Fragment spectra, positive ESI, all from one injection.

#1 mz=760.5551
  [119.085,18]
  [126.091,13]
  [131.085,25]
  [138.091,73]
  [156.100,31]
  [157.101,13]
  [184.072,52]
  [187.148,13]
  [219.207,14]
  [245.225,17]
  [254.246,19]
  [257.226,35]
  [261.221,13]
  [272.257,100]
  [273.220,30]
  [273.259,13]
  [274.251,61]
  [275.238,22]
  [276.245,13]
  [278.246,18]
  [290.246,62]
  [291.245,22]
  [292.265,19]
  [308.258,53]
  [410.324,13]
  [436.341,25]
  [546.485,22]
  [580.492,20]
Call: Precursor loses C6H12O6 to 580.492. Fragments with one fitting formula: 138.091 C8H12NO+, 131.085 C10H11+, 119.085 C9H11+. Retention time: 7.9 min.

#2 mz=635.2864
  [106.047,2]
  [109.102,1] <C8H13+>
  [121.101,1]
  [149.132,2] <C11H17+>
  [150.091,1] <C9H12NO+>
  [153.096,1]
  [161.094,1]
  [187.146,1]
  [211.152,1]
  [447.226,1]
  [459.220,1]
  [460.229,2]
  [461.230,2]
  [462.240,2]
  [492.254,2] <C33H34NO3+>
  [505.222,2] <C31H29N4O3+>
  [535.268,2] <C33H35N4O3+>
  [550.259,2] <C35H36NO5+ (loss of C2H3N3O)>
  [552.273,3] <C35H38NO5+ (loss of C2HN3O)>
  [575.265,22] <C35H35N4O4+ (loss of C2H4O2)>
  [576.268,9]
  [577.284,1]
  [579.260,1] <C34H35N4O5+ (loss of C3H4O)>
  [607.278,2]
  [617.466,1]
  [632.432,2]
  [633.404,6]
  [635.284,100] <C37H39N4O6+ (precursor)>
Call: Best ion formula, uncertain: C37H39N4O6+. A better scan would help confirm this. Retention time: 7.9 min.

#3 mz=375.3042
  [157.102,29] <C12H13+>
  [182.109,7]
  [183.117,13] <C14H15+>
  [193.101,8] <C15H13+>
  [194.110,8]
  [195.116,40] <C15H15+>
  [196.122,10]
  [197.132,15] <C15H17+>
  [207.117,19] <C16H15+>
  [208.125,24] <C16H16+•>
  [209.132,49] <C16H17+>
  [210.136,11]
  [211.148,22] <C16H19+>
  [219.116,7] <C17H15+>
  [221.133,17] <C17H17+>
  [222.140,15] <C17H18+•>
  [223.147,49] <C17H19+>
  [224.155,9]
  [233.132,10] <C18H17+>
  [234.140,26] <C18H18+•>
  [235.147,81] <C18H19+>
  [236.154,17]
  [247.148,8] <C19H19+>
  [248.155,7]
  [249.163,92] <C19H21+>
  [250.171,100] <C19H22+•>
  [251.177,51]
  [375.304,97] <C28H39+ (precursor)>
Call: Best ion formula, uncertain: C28H39+. A better scan would help confirm this. Retention time: 7.9 min.

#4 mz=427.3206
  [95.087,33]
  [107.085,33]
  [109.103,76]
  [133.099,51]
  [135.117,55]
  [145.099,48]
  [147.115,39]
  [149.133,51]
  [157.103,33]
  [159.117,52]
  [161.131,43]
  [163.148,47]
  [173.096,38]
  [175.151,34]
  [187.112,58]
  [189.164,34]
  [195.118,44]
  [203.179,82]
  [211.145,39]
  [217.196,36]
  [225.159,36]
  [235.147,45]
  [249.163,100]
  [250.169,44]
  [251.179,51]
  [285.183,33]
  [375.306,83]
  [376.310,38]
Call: Ion formula C28H43O3+; adduct and structure open. A better scan would help confirm this. Retention time: 8.0 min.

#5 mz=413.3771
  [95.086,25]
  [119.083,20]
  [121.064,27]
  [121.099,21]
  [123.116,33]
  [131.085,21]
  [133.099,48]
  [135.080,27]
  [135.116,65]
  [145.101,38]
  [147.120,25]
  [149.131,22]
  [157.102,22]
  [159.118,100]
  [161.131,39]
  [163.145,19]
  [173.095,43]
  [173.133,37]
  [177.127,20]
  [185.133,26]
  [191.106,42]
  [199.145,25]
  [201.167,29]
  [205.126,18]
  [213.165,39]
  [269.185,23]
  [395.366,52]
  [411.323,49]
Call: Ion formula C29H49O+; adduct and structure open. Retention time: 8.0 min.

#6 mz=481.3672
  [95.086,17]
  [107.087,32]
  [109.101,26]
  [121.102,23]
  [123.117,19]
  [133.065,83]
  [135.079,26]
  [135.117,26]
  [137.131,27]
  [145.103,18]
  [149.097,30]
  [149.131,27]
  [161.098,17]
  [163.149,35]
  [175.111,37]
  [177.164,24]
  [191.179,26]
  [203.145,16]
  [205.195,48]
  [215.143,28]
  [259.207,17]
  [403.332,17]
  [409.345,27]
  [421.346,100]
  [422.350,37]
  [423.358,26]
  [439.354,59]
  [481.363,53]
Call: Precursor loses C2H4O2 to 421.346. Fragments with one fitting formula: 163.149 C12H19+, 135.117 C10H15+, 123.117 C9H15+, 109.101 C8H13+, 95.086 C7H11+. Retention time: 8.0 min.

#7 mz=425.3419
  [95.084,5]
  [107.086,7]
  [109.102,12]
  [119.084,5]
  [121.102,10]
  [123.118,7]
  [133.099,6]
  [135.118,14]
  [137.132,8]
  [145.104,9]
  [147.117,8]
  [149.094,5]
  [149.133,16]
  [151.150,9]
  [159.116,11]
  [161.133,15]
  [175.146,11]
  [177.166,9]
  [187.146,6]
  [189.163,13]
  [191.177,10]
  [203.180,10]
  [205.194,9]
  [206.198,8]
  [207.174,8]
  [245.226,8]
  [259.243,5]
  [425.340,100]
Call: Best ion formula, uncertain: C29H45O2+. Retention time: 8.1 min.

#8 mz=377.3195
  [107.085,5] <C8H11+>
  [121.101,6]
  [142.077,8]
  [149.132,13] <C11H17+>
  [155.086,4] <C12H11+>
  [157.101,100] <C12H13+>
  [158.105,13]
  [159.117,52] <C12H15+>
  [160.120,5]
  [171.117,11] <C13H15+>
  [183.116,5] <C14H15+>
  [185.132,4] <C14H17+>
  [197.132,9] <C15H17+>
  [209.133,5] <C16H17+>
  [211.148,6] <C16H19+>
  [237.165,4] <C18H21+>
  [251.179,8] <C19H23+>
  [252.188,7]
  [253.194,7] <C19H25+>
  [375.307,4]
  [377.319,66] <C28H41+ (precursor)>
Call: Best ion formula, uncertain: C28H41+. Retention time: 8.1 min.

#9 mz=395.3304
  [121.101,23]
  [143.086,20] <C11H11+>
  [145.097,19]
  [157.102,69] <C12H13+>
  [159.116,37]
  [169.099,36]
  [171.116,26] <C13H15+>
  [183.116,51]
  [185.132,51] <C14H17+>
  [195.116,30] <C15H15+>
  [197.131,40] <C15H17+>
  [199.148,80] <C15H19+>
  [209.132,37] <C16H17+>
  [211.146,100]
  [213.165,41] <C16H21+>
  [223.150,32]
  [225.163,51] <C17H21+>
  [226.165,18]
  [229.160,21]
  [237.164,31] <C18H21+>
  [250.168,32]
  [251.179,57] <C19H23+>
  [252.183,37]
  [253.193,42]
  [293.224,21]
  [307.241,23] <C23H31+ (loss of C5H12O)>
  [377.321,30] <C28H41+ (loss of H2O)>
  [395.331,23] <C28H43O+ (precursor)>
Call: Ion formula C28H43O+; adduct and structure open. This ion alone may not settle the call. Retention time: 8.1 min.

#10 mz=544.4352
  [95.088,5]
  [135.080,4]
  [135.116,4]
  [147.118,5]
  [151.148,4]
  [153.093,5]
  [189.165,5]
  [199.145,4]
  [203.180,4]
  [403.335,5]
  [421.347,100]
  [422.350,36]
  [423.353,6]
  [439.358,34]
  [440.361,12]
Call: Ion C34H58NO4+, likely [M+NH4]+ of C34H54O4; structure open. Some main peaks are unassigned, so the spectrum may be mixed. Retention time: 8.3 min.

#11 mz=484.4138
  [109.103,5]
  [119.088,6]
  [133.101,7]
  [135.079,5]
  [147.117,5] <C11H15+>
  [149.093,6]
  [159.115,10]
  [161.134,8]
  [175.148,6] <C13H19+>
  [187.150,5]
  [189.163,7] <C14H21+>
  [191.177,8]
  [203.069,8]
  [205.160,5]
  [219.170,7]
  [233.191,5] <C16H25O+>
  [243.210,5] <C18H27+>
  [261.218,6]
  [287.236,8] <C20H31O+>
  [335.277,6]
  [421.346,9] <C30H45O+ (loss of C2H9NO)>
  [422.350,5]
  [439.357,100] <C30H47O2+ (loss of C2H7N)>
  [440.360,35]
  [441.368,17]
  [467.351,5]
  [481.362,13]
  [482.369,6]
Call: Best ion formula, uncertain: C32H54NO2+. Retention time: 8.3 min.
Ranked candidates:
  C=C(C)C1CCC=C2CCC3(C)C(CCC4C5(C)CCC(OC(C)=O)C(C)(C)C5CCC43C)C21 as [M+NH4]+, p=0.18
  C=C(C)C1CCCC2=CCC3(C)C(CCC4C5(C)CCC(OC(C)=O)C(C)(C)C5CCC43C)C21 as [M+NH4]+, p=0.09
  C=C(C)C1CCC2(COC(C)=O)CCC3(C)C(CCC4C5(C)CCCNC(C)(C)C5CCC43C)C12 as [M+H]+, p=0.03
  something else, p=0.70

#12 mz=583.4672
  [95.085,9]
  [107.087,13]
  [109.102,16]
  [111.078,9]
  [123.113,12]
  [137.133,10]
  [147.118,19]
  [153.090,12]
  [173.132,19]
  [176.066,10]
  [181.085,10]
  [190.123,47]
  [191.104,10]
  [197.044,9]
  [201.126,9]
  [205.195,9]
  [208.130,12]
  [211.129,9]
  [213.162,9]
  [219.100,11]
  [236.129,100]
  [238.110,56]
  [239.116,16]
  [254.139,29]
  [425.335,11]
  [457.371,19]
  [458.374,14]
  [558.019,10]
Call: Fragments with one fitting formula: 173.132 C13H17+, 109.102 C8H13+, 95.085 C7H11+. Retention time: 8.4 min.

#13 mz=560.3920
  [107.048,2]
  [162.131,3]
  [163.112,3] <C11H15O+>
  [190.122,10] <C12H16NO+>
  [205.167,3]
  [208.135,4]
  [216.100,7] <C11H15NNaO2+>
  [218.116,2] <C13H16NO2+>
  [231.167,2]
  [232.137,2]
  [236.129,27]
  [237.130,4]
  [254.138,13] <C13H20NO4+>
  [276.121,6] <C13H19NNaO4+>
  [336.143,4]
  [388.245,15] <C21H35NNaO4+>
  [389.254,4] <C21H36NNaO4+•>
  [448.267,27] <C23H39NNaO6+>
  [449.268,9]
  [497.360,2] <C30H50NaO4+ (loss of CH5NO2)>
  [500.372,22] <C29H51NNaO4+ (loss of C2H4O2)>
  [501.377,6]
  [519.341,6]
  [520.340,3]
  [521.358,6]
  [557.383,5]
  [558.386,5]
  [560.392,100]
Call: Ion C31H55NNaO6+, likely [M+Na]+ of C31H55NO6; structure open. Retention time: 8.4 min.

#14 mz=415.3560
  [95.086,9] <C7H11+>
  [107.086,6] <C8H11+>
  [109.102,11]
  [121.101,6]
  [123.117,6] <C9H15+>
  [131.085,5] <C10H11+>
  [133.101,7]
  [135.115,6]
  [145.102,7]
  [147.116,8] <C11H15+>
  [149.096,7] <C10H13O+>
  [149.132,8] <C11H17+>
  [157.102,10] <C12H13+>
  [159.115,11]
  [161.096,5] <C11H13O+>
  [163.112,7] <C11H15O+>
  [163.147,5] <C12H19+>
  [173.130,6]
  [175.111,25] <C12H15O+>
  [197.133,7] <C15H17+>
  [211.148,6] <C16H19+>
  [239.180,5]
  [253.195,9]
  [261.259,5]
  [379.334,16] <C28H43+ (loss of 2 H2O)>
  [397.346,39] <C28H45O+ (loss of H2O)>
  [398.350,8]
  [415.356,100] <C28H47O2+ (precursor)>
Call: Ion C28H47O2+, likely [M+H]+ of C28H46O2; structure open. Likely class: Steroids and steroid derivatives. Retention time: 8.4 min.
Ranked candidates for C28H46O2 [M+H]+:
  CC(C)C(C)CCC(C)C1CCC2C3C(C=O)=C4CC(O)CCC4(C)C3CCC12C, p=0.17
  7-Ketocampesterol, CC(C)C(C)CCC(C)C1CCC2C3C(=O)C=C4CC(O)CCC4(C)C3CCC12C, p=0.12
  CCC(CCCC1CCC2C3C(=O)C=C4CC(O)CCC4(C)C3CCC12C)C(C)C, p=0.03
  something else, p=0.68

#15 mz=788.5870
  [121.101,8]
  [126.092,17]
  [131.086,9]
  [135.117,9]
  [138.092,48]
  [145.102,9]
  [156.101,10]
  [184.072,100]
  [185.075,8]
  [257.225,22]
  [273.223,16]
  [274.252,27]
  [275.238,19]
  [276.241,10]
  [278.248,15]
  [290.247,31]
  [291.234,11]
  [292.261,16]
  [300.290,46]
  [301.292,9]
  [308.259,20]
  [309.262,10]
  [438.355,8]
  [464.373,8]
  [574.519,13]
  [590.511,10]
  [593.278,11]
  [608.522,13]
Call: Precursor loses C6H12O6 to 608.522. Fragments with one fitting formula: 138.092 C8H12NO+, 135.117 C10H15+, 126.092 C7H12NO+. Retention time: 8.4 min.

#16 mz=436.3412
  [109.101,9] <C8H13+>
  [133.100,10]
  [135.082,6]
  [137.134,5]
  [147.117,8] <C11H15+>
  [149.023,100] <C8H5O3+>
  [149.060,7] <C9H9O2+>
  [175.149,6]
  [177.128,5] <C12H17O+>
  [177.163,5] <C13H21+>
  [187.111,6] <C13H15O+>
  [191.107,9] <C12H15O2+>
  [201.174,4]
  [203.184,7]
  [215.179,6] <C16H23+>
  [233.156,7]
  [271.242,5] <C20H31+>
Call: Best ion formula, uncertain: C26H46NO4+. Likely class: Benzene and substituted derivatives. Retention time: 8.4 min.

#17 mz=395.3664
  [105.070,26] <C8H9+>
  [107.087,15]
  [109.101,15] <C8H13+>
  [117.070,18] <C9H9+>
  [119.086,13] <C9H11+>
  [121.101,16]
  [123.117,15] <C9H15+>
  [131.086,29] <C10H11+>
  [133.101,45]
  [135.115,13]
  [143.084,11] <C11H11+>
  [145.101,100]
  [147.116,40] <C11H15+>
  [149.132,12] <C11H17+>
  [157.101,24] <C12H13+>
  [159.116,90] <C12H15+>
  [161.132,22] <C12H17+>
  [173.133,35] <C13H17+>
  [175.147,10]
  [185.132,21] <C14H17+>
  [187.147,16] <C14H19+>
  [199.149,19]
  [201.162,12]
  [213.163,29] <C16H21+>
  [215.179,10] <C16H23+>
  [227.178,12]
  [255.209,18]
  [395.367,76] <C29H47+ (precursor)>
Call: Best ion formula, uncertain: C29H47+. Likely class: Steroids and steroid derivatives. Retention time: 8.4 min.
Ranked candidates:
  Ikshusterol, CCC(CCC(C)C1CCC2C3C(O)C=C4CC(O)CCC4(C)C3CCC12C)C(C)C as [M+H-2H2O]+, p=0.19
  Stigmast-4-ene-3,6-diol, CCC(CCC(C)C1CCC2C3CC(O)C4=CC(O)CCC4(C)C3CCC12C)C(C)C as [M+H-2H2O]+, p=0.04
  CCC(CCC(C)C1CCC2C3C=CC4=CC=CCC4(C)C3CCC12C)C(C)C as [M+H]+, p=0.04
  something else, p=0.73

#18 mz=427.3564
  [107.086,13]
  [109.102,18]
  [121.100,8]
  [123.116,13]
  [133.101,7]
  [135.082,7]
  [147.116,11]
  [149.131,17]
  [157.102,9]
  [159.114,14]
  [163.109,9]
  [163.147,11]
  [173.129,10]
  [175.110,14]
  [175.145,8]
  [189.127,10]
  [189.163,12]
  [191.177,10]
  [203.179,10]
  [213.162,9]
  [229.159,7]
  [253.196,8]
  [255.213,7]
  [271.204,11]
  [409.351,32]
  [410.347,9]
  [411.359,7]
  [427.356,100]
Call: Best ion formula, uncertain: C29H47O2+. Retention time: 8.5 min.

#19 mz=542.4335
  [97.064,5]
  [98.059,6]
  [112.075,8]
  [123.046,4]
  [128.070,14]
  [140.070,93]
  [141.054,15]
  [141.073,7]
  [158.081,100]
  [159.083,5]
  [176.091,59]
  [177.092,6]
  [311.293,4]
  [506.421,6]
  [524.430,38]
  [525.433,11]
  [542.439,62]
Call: Fragments with one fitting formula: 158.081 C7H12NO3+, 128.070 C6H10NO2+. Retention time: 8.5 min.

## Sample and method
Organism or sample type: Atta texana
Acquired on: maXis
Study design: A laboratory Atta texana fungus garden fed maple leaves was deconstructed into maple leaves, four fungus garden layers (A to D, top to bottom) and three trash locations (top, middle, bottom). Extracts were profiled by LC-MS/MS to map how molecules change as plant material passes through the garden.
Setting: fungus garden layer C
Method: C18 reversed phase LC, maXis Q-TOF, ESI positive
Material: fungus garden
Extract: dichloromethane-methanol (2:1)
Data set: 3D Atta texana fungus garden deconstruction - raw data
Tags: Atta texana, Fungus-growing Atta texana
